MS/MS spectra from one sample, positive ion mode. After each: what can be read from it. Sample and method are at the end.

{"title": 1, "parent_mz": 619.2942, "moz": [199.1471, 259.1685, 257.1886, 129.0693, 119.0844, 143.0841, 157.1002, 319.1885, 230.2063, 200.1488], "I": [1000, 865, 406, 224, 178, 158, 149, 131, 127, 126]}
Small ions: 157.1002 C12H13+, 143.0841 C11H11+, 129.0693 C10H9+, 119.0844 C9H11+. No formula scored well. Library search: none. Elutes at 239 s.

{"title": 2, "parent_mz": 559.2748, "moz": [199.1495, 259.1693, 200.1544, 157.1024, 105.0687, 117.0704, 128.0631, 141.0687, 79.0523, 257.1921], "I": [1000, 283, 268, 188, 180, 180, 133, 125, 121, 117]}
Small ions: 141.0687 C11H9+, 105.0687 C8H9+. No formula scored well. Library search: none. Elutes at 240 s.

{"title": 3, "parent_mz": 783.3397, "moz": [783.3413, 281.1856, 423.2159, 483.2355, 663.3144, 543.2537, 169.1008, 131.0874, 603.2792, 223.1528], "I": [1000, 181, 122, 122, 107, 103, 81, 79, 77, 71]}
Small ions: 169.1008 C13H13+. No formula scored well. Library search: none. Elutes at 244 s.

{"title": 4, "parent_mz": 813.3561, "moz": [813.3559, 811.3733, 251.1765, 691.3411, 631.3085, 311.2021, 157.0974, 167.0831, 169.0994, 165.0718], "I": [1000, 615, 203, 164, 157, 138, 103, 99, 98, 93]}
Small ions: 169.0994 C13H13+. No formula scored well. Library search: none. Elutes at 261 s.

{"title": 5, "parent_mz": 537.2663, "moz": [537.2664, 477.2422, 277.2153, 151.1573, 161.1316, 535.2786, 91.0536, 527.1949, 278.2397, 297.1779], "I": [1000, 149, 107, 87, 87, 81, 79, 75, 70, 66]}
Ion formula probably C26H42NaO10+. Elutes at 271 s.

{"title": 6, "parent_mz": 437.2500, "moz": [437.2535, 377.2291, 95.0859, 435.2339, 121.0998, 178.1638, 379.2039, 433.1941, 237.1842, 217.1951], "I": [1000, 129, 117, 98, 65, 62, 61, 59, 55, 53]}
Small ions: 121.0998 C9H13+. No formula scored well. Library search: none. Elutes at 271 s.

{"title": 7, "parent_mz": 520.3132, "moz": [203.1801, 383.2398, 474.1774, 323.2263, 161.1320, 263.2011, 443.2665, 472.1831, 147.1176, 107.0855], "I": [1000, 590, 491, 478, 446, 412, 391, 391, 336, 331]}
Small ions: 161.1320 C12H17+, 107.0855 C8H11+. No formula scored well. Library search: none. Elutes at 273 s.

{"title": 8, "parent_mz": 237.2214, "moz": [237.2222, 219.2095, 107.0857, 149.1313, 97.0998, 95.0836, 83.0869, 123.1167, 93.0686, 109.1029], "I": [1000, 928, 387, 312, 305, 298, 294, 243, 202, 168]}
Losses from the precursor: H2O to 219.2095. Small ions: 149.1313 C11H17+, 123.1167 C9H15+. No formula scored well. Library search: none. Elutes at 276 s.

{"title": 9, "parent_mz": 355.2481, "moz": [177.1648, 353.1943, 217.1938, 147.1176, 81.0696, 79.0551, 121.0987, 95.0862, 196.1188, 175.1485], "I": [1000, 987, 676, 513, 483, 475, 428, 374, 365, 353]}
Small ions: 81.0696 C6H9+. No formula scored well. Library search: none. Elutes at 276 s.

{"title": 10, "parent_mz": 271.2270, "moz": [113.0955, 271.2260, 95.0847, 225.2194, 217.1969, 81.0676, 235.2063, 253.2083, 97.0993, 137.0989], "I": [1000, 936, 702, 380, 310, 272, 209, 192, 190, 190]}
Ion formula probably C16H31O3+. Elutes at 288 s.

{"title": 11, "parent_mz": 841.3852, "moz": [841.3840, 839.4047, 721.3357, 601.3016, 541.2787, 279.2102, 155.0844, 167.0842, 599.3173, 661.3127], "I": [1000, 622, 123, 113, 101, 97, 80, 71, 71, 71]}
Small ions: 155.0844 C12H11+. No formula scored well. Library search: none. Elutes at 288 s.

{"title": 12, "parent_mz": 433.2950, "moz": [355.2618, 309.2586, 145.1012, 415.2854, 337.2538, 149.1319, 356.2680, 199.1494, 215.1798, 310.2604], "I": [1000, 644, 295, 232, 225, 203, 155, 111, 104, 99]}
Small ions: 149.1319 C11H17+. No formula scored well. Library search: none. Elutes at 291 s.

{"title": 13, "parent_mz": 485.3474, "moz": [89.0594, 121.0641, 133.0869, 359.2068, 165.0905, 291.2310, 485.3440, 209.1179, 247.2048, 87.0417], "I": [1000, 843, 752, 609, 581, 462, 391, 309, 278, 228], "assignment": ["", "C8H9O+", "", "", "C10H13O2+", "C19H31O2+", "C27H49O7+ (precursor)", "", "C17H27O+", ""]}
Ion C27H49O7+, likely [M+H]+ of C27H48O7; structure open. A better scan would help confirm this. Confidence 0.81. Elutes at 316 s.
Candidates for C27H48O7 [M+H]+, with the chance of each: 18% CCCCCCC(C)(C)c1ccc(OCCOCCOCCOCCOCCOCCO)cc1; 4% CCCCCCCCCc1ccc(OCCOCCOCCOCCOCCOCCO)cc1; 78% not listed

{"title": 14, "parent_mz": 441.3201, "moz": [89.0584, 315.1779, 121.0630, 165.0917, 133.0845, 439.2631, 441.3176, 177.1117, 209.1161, 291.2305], "I": [1000, 972, 970, 809, 782, 653, 390, 327, 312, 286], "assignment": ["", "C16H27O6+", "", "", "", "", "C25H45O6+ (precursor)", "", "C12H17O3+", "C19H31O2+"]}
[M+H]+ of C25H44O6; a weak lead is CCCCCCCCCc1ccc(OCCOCCOCCOCCOCCO)cc1 or something close to it. Class: Benzene and substituted derivatives. Confidence 0.50. Elutes at 317 s.
Candidates for C25H44O6 [M+H]+, with the chance of each: 23% CCCCCCC(C)(C)c1ccc(OCCOCCOCCOCCOCCO)cc1; 22% CCCCCCCCCc1ccc(OCCOCCOCCOCCOCCO)cc1; 55% not listed

{"title": 15, "parent_mz": 397.2947, "moz": [271.1519, 121.0638, 165.0907, 89.0585, 133.0859, 85.1016, 272.1543, 93.0695, 291.2295, 177.1103], "I": [1000, 538, 513, 368, 324, 247, 203, 137, 106, 98], "assignment": ["C14H23O5+", "C8H9O+", "C10H13O2+", "", "", "C6H13+", "", "C7H9+", "C19H31O2+", ""]}
[M+H]+ of C23H40O5; a weak lead is nonoxynol 4, CCCCCCCCCc1ccc(OCCOCCOCCOCCO)cc1 or something close to it. Confidence 0.51. Elutes at 317 s.
Candidates for C23H40O5 [M+H]+, with the chance of each: 25% CCCCCCC(C)(C)c1ccc(OCCOCCOCCOCCO)cc1; 19% nonoxynol 4, CCCCCCCCCc1ccc(OCCOCCOCCOCCO)cc1; 56% not listed

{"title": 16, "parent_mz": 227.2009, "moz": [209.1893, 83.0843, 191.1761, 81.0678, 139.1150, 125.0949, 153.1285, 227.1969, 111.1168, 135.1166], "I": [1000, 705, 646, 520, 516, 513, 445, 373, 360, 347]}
The ion is C14H27O2+. Elutes at 322 s.

{"title": 17, "parent_mz": 495.3893, "moz": [89.0587, 133.0853, 177.1111, 85.1004, 327.2010, 169.1937, 99.1158, 213.2202, 257.2476, 134.0887], "I": [1000, 665, 278, 170, 123, 79, 76, 71, 71, 56], "assignment": ["C4H9O2+", "C6H13O3+", "C8H17O4+", "C6H13+", "", "C12H25+", "C7H15+", "C14H29O+", "", ""]}
[M+H]+ of C26H54O8; a weak lead is Dodecylheptaglycol, CCCCCCCCCCCCOCCOCCOCCOCCOCCOCCOCCO or something close to it. Class: Organooxygen compounds. Confidence 0.51. Elutes at 328 s.
Candidates for C26H54O8 [M+H]+, with the chance of each: 38% Dodecylheptaglycol, CCCCCCCCCCCCOCCOCCOCCOCCOCCOCCOCCO; 62% not listed

{"title": 18, "parent_mz": 451.3622, "moz": [89.0588, 133.0851, 177.1118, 85.1000, 283.1756, 451.3647, 99.1158, 169.1962, 257.2463, 213.2198], "I": [1000, 651, 324, 175, 127, 101, 89, 88, 73, 66], "assignment": ["", "", "", "C6H13+", "", "C24H51O7+ (precursor)", "C7H15+", "", "C16H33O2+", "C14H29O+"]}
[M+H]+ of C24H50O7; a weak lead is Hexaethylene glycol monododecyl ether, CCCCCCCCCCCCOCCOCCOCCOCCOCCOCCO or something close to it. Confidence 0.56. Elutes at 329 s.
Candidates for C24H50O7 [M+H]+, with the chance of each: 56% Hexaethylene glycol monododecyl ether, CCCCCCCCCCCCOCCOCCOCCOCCOCCOCCO; 44% not listed

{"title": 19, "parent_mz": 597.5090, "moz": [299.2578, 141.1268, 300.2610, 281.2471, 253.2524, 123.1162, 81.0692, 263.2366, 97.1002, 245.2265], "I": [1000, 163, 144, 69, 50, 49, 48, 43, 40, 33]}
The ion is C36H69O6+. Elutes at 333 s.

{"title": 20, "parent_mz": 253.2524, "moz": [141.1269, 253.2518, 81.0689, 123.1160, 109.1008, 235.2440, 95.0866, 137.1347, 111.1179, 83.0826], "I": [1000, 818, 366, 311, 219, 179, 82, 52, 50, 47], "assignment": ["C9H17O+", "C17H33O+ (precursor)", "C6H9+", "C9H15+", "C8H13+", "", "", "", "", ""]}
Ion C17H33O+, likely [M+H]+ of C17H32O; structure open. Confidence 0.89. Elutes at 333 s.

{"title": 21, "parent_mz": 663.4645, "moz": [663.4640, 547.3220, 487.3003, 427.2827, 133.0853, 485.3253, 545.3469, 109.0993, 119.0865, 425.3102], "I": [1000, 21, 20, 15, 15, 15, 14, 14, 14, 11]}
Small ions: 133.0853 C6H13O3+. Possible markers: 133.0853 (polyethylene glycol unit). No formula scored well. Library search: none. Elutes at 340 s.

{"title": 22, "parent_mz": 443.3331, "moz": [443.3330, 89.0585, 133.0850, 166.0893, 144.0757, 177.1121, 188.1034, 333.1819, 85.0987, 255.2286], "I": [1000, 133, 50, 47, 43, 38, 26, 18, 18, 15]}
Ion C23H48NaO6+, likely [M+Na]+ of C23H48O6; structure open. Class: Organooxygen compounds. This ion alone may not settle the call. Confidence 0.80. Elutes at 344 s.

{"title": 23, "parent_mz": 729.5360, "moz": [255.2317, 89.0588, 133.0851, 177.1117, 256.2353, 271.2619, 221.1386, 85.1007, 729.5339, 315.2872], "I": [1000, 889, 789, 430, 174, 171, 130, 130, 116, 100], "assignment": ["", "C4H9O2+", "C6H13O3+", "C8H17O4+", "", "C17H35O2+", "", "C6H13+", "C37H77O13+ (precursor)", "C19H39O3+"]}
Ion C37H77O13+, likely [M+H]+ of C37H76O13; structure open. Class: Organooxygen compounds. Confidence 0.73. Elutes at 347 s.
Candidates for C37H76O13 [M+H]+, with the chance of each: 30% CCCCCCCCCCCCCOCCOCCOCCOCCOCCOCCOCCOCCOCCOCCOCCOCCO; 70% not listed

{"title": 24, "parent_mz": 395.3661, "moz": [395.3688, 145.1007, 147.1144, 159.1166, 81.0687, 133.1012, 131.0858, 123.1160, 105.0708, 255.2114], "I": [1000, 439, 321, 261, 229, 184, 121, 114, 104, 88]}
Small ions: 145.1007 C11H13+, 123.1160 C9H15+, 81.0687 C6H9+. No formula scored well. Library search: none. Elutes at 362 s.

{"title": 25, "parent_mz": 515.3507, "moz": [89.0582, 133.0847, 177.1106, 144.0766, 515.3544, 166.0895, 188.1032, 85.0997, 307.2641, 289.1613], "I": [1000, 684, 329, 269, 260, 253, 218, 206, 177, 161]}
No formula scored well. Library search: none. Elutes at 363 s.

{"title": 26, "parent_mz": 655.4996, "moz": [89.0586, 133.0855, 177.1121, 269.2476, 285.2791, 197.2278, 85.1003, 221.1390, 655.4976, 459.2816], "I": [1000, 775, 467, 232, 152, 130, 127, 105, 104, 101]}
Small ions: 133.0855 C6H13O3+, 89.0586 C4H9O2+, 85.1003 C6H13+. Possible markers: 133.0855 (polyethylene glycol unit), 89.0586 (polyethylene glycol unit). No formula scored well. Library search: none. Elutes at 372 s.

{"title": 27, "parent_mz": 540.4467, "moz": [523.4205, 89.0587, 133.0849, 327.2010, 177.1112, 540.4476, 285.2783, 524.4232, 329.3057, 197.2260], "I": [1000, 873, 833, 443, 396, 280, 225, 171, 150, 141], "assignment": ["", "", "", "", "", "C28H62NO8+ (precursor)", "C18H37O2+", "", "", "C14H29+"]}
The ion is C28H62NO8+. Class: Organooxygen compounds. Confidence 0.99. Elutes at 376 s.

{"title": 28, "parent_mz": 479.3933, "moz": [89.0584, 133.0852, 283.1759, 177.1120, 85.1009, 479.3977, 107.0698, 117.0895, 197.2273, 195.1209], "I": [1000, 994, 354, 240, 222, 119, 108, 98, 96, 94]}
Small ions: 133.0852 C6H13O3+, 107.0698 C4H11O3+, 85.1009 C6H13+. Possible markers: 133.0852 (polyethylene glycol unit). No formula scored well. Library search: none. Elutes at 378 s.

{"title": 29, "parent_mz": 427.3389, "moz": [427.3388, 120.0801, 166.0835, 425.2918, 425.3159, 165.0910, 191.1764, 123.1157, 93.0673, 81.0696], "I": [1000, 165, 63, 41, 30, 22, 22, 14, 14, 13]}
Small ions: 123.1157 C9H15+, 120.0801 C8H10N+, 81.0696 C6H9+. Possible markers: 120.0801 (phenylalanine immonium). No formula scored well. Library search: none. Elutes at 406 s.

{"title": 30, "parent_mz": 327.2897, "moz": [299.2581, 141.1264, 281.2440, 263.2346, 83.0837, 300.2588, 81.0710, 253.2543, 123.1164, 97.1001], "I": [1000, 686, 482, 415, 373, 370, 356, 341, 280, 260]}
Losses from the precursor: C2H4 to 299.2581. Small ions: 141.1264 C9H17O+, 123.1164 C9H15+, 97.1001 C7H13+. No formula scored well. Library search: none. Elutes at 411 s.

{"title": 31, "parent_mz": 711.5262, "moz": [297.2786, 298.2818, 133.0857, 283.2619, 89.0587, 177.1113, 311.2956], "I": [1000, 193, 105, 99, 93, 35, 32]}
Small ions: 133.0857 C6H13O3+, 89.0587 C4H9O2+. No formula scored well. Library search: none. Elutes at 414 s.

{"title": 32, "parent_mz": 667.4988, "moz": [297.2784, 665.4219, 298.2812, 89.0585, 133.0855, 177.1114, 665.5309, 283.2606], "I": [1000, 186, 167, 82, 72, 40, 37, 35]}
Small ions: 133.0855 C6H13O3+, 89.0585 C4H9O2+. No formula scored well. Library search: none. Elutes at 415 s.

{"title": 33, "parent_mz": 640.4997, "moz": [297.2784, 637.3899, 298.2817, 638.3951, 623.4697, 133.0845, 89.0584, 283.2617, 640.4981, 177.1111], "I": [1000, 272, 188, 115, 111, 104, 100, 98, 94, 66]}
Ion C33H70NO10+, likely [M+NH4]+ of C33H66O10; structure open. Elutes at 416 s.

{"title": 34, "parent_mz": 682.5104, "moz": [311.2938, 682.5077, 312.2971, 313.2977, 177.1101, 133.0831], "I": [1000, 194, 191, 41, 35, 32], "assignment": ["C20H39O2+", "C35H72NO11+ (precursor)", "", "", "", ""]}
Ion formula probably C35H72NO11+. Confidence 0.50. Elutes at 456 s.
Candidates for C35H68O11 [M+NH4]+, with the chance of each: 12% CCCCCCCCCCCCCCCCCC(=O)OCCOCCOCCOCCOCCOCCOCCOCC(=O)OC; 6% CCCCCCCCCCCCCCCCCC(=O)OCCOCCOCCOCCOCCOCCOCCOCCC(=O)O; 5% CCCCCCCCCCCCCCCCCC(=O)OCCOCCOCCOCCOCCOCCOCCOCCOC=O (in silico); 77% not listed

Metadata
Organism: Homo sapiens
Instrument: maXis
Method: RP C18 LC-MS/MS positive, maXis qTOF
Material: feces (swab extract)
Extract: 90% ethanol
Study: AMG 500 antibiotics 09222016
